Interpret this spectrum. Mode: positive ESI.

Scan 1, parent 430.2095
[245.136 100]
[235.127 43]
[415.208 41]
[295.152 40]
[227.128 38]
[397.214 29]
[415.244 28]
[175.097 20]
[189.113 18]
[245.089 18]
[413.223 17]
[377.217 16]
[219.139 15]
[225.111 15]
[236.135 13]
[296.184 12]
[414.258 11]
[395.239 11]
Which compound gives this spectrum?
Precursor loses C8H13NO5 to 227.128. RT 4.3 min.

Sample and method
Species: Homo sapiens
Mass spectrometer: maXis
Sample metadata: method: reverse phase C18, positive ESI, maXis II; treatment: decomposition of donor body outdoors; clinical group: deceased; material: skin swab; extract: 80% methanol
Project: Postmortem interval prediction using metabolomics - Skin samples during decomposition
